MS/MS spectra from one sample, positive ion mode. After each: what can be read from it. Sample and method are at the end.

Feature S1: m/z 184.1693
over 30%: 184.1691 [C11H22NO+ precursor]. 5 to 30%: 84.0806 [C5H10N+] 128.1067 [C7H14NO+ loss of C4H8] 139.0751. up to 5%: 57.0700 67.0542 81.0697 [C6H9+] 84.9595 85.0645 93.0697 [C7H9+ loss of C4H13NO] 97.0646 [C6H9O+ loss of C5H13N] 102.0911 [C5H12NO+ loss of C6H10] 102.9701 104.1068 [C5H14NO+ loss of C6H8] 110.0962 [C7H12N+ loss of C4H10O] 117.9794 121.1009 [C9H13+ loss of C2H9NO] 123.1165 [C9H15+ loss of C2H7NO] 125.0594 142.0862 143.9965 151.0723 152.0757 157.0856 166.0854 166.1586 [C11H20N+ loss of H2O] 167.0699 167.1060.
Assignment: Best ion formula, uncertain: C11H22NO+. Estimated probability 0.69. tR 0.2 min.

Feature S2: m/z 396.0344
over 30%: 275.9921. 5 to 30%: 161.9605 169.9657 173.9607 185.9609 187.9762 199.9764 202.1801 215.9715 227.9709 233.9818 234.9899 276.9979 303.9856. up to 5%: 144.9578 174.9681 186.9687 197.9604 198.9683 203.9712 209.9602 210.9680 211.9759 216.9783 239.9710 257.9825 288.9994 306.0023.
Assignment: Likely inorganic or metal-containing ion. Estimated probability 0.80. tR 0.3 min.

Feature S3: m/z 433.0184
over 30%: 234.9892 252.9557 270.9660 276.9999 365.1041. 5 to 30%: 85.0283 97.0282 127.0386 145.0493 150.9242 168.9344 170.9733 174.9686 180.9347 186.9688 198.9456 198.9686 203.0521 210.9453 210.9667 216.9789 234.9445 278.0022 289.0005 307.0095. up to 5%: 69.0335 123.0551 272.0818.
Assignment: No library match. Formula: undetermined. Mass differences fit C6H10O5 to 270.9660, C6H12O6 to 252.9557. Fragments with one fitting formula: 145.0493 C6H9O4+, 127.0386 C6H7O3+, 97.0282 C5H5O2+, 85.0283 C4H5O2+. tR 0.3 min.

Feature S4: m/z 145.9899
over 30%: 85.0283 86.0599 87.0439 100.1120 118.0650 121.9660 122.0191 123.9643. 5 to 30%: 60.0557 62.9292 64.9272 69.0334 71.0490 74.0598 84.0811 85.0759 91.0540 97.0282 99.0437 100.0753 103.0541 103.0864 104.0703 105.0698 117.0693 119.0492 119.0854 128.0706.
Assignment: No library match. Formula: undetermined. tR 0.3 min.

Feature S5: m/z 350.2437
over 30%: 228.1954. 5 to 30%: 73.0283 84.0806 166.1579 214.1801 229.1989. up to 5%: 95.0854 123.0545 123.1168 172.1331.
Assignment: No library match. Tentative formulas, best first: C19H32N3O3+, score 0.35. Fragments with one fitting formula: 84.0806 C5H10N+, 73.0283 C3H5O2+. Commonly read as 84.0806 (lysine or pipecolate immonium), though other structures fit. tR 0.4 min.

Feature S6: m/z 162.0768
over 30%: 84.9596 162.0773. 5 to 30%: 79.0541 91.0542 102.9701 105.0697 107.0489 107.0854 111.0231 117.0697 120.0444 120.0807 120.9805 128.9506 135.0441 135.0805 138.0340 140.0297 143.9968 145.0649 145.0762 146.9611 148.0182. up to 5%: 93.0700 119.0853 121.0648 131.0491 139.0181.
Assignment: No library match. Formula: undetermined. Fragments with one fitting formula: 120.0807 C8H10N+, 117.0697 C9H9+, 107.0489 C7H7O+, 105.0697 C8H9+, 93.0700 C7H9+, 91.0542 C7H7+. Commonly read as 120.0807 (phenylalanine immonium), 91.0542 (benzyl or tropylium), though other structures fit. tR 0.4 min.

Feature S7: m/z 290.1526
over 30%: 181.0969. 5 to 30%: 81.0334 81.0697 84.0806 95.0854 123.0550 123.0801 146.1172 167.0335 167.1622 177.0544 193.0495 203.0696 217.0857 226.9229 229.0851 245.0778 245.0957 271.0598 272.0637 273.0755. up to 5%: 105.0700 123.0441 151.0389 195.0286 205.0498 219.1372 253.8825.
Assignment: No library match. Tentative formulas, best first: C12H24N3O3S+, score 0.17. Mass differences fit C2H7N to 245.0957. Fragments with one fitting formula: 146.1172 C7H16NO2+, 123.0801 C8H11O+, 95.0854 C7H11+, 84.0806 C5H10N+, 81.0697 C6H9+, 81.0334 C5H5O+. tR 0.5 min.

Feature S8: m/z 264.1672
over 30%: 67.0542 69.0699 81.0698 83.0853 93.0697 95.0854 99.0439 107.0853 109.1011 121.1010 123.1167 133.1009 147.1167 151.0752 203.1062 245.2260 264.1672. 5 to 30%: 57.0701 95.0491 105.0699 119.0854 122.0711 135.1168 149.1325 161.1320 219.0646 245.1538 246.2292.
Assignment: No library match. Formula: undetermined. Fragments with one fitting formula: 135.1168 C10H15+, 123.1167 C9H15+, 121.1010 C9H13+, 109.1011 C8H13+, 107.0853 C8H11+, 99.0439 C5H7O2+, 95.0854 C7H11+, 95.0491 C6H7O+, 93.0697 C7H9+, 83.0853 C6H11+, 81.0698 C6H9+, 69.0699 C5H9+, 67.0542 C5H7+, 57.0701 C4H9+. tR 0.9 min.

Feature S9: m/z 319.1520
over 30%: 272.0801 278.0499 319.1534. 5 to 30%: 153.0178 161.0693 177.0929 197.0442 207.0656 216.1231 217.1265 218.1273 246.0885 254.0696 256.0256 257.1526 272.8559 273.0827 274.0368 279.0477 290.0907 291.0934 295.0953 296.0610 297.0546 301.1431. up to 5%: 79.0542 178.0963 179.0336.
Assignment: Best ion formula, uncertain: C18H23O5+. A better scan would help confirm this. Much of the strong signal is not assigned to this ion. tR 1.0 min.

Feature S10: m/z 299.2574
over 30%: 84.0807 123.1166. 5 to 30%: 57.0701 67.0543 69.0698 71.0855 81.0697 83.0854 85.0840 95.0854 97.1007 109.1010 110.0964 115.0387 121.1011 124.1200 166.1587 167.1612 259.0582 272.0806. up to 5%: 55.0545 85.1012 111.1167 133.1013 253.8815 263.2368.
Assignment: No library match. Formula: undetermined. Fragments with one fitting formula: 123.1166 C9H15+, 115.0387 C5H7O3+, 109.1010 C8H13+, 97.1007 C7H13+, 95.0854 C7H11+, 84.0807 C5H10N+, 83.0854 C6H11+, 81.0697 C6H9+, 71.0855 C5H11+, 69.0698 C5H9+, 67.0543 C5H7+, 57.0701 C4H9+. Commonly read as 84.0807 (lysine or pipecolate immonium), though other structures fit. tR 2.1 min.

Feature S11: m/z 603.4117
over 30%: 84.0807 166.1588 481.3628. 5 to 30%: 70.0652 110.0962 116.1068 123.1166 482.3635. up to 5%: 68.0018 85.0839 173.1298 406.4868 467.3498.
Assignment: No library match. Tentative formulas, best first: C36H56N2NaO4+, score 0.15. Fragments with one fitting formula: 166.1588 C11H20N+, 123.1166 C9H15+, 116.1068 C6H14NO+, 110.0962 C7H12N+, 84.0807 C5H10N+, 70.0652 C4H8N+. Commonly read as 84.0807 (lysine or pipecolate immonium), though other structures fit. tR 2.7 min.

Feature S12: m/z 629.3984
over 30%: 102.0912 [C5H12NO+] 246.1326 [C11H20NO5+] 629.3992 [C32H57N2O10+ precursor]. 5 to 30%: 84.0807 [C5H10N+] 123.1167 [C9H15+] 184.1695 [C11H22NO+] 202.1074 [C9H16NO4+] 385.2697 [C20H37N2O5+]. up to 5%: 103.0948 128.1072 [C7H14NO+] 194.7879 328.2115 363.8564 429.2273 511.2802 543.1104 575.2441.
Assignment: Best ion formula, uncertain: C32H57N2O10+. Estimated probability 0.60. tR 2.7 min.
Possible structures for C32H56N2O10 [M+H]+ (probability): CC1(C)CC(OC(=O)CCC(=O)OCCOC(=O)CCC(=O)OC2CC(C)(C)N(CCO)C(C)(C)C2)CC(C)(C)N1CCO (in silico) 0.14; other 0.86

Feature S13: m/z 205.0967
over 30%: 187.0865 [C11H11N2O+ loss of H2O]. 5 to 30%: 159.0914 [C10H11N2+ loss of CH2O2] 188.0339 188.0897 205.0975 [C11H13N2O2+ precursor]. up to 5%: 141.9781 147.0439 178.0855.
Assignment: Likely formula C11H12N2O2 ([M+H]+, ion C11H13N2O2+). Estimated probability 0.72. tR 2.8 min.
Possible structures for C11H12N2O2 [M+H]+ (probability): 4-(1H-benzimidazol-2-yl)butanoic acid, O=C(O)CCCc1nc2ccccc2[nH]1 0.21; other 0.79

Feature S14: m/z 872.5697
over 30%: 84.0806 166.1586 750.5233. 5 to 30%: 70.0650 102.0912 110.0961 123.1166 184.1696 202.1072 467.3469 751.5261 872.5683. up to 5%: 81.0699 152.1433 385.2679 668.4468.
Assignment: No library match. Formula: undetermined. Fragments with one fitting formula: 166.1586 C11H20N+, 123.1166 C9H15+, 110.0961 C7H12N+, 102.0912 C5H12NO+, 84.0806 C5H10N+, 70.0650 C4H8N+. Commonly read as 84.0806 (lysine or pipecolate immonium), though other structures fit. tR 2.9 min.

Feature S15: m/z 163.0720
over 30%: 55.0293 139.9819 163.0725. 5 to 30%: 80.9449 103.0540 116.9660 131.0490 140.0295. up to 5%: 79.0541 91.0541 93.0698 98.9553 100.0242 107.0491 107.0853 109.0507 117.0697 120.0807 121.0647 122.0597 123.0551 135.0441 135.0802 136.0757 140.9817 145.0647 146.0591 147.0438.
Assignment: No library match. Formula: undetermined. Fragments with one fitting formula: 123.0551 C6H7N2O+, 55.0293 C2H3N2+. tR 3.0 min.

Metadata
Instrument: Q Exactive
Study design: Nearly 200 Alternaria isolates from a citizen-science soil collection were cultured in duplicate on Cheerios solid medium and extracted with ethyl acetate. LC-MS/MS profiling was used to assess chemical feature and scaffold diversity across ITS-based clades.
Run type: medium control
Extract: ethyl acetate
Method: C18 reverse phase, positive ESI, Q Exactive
Material: fungal culture extract
Time: 3 weeks
Study: Chemical and Genetic Fungal Diversity
Accession: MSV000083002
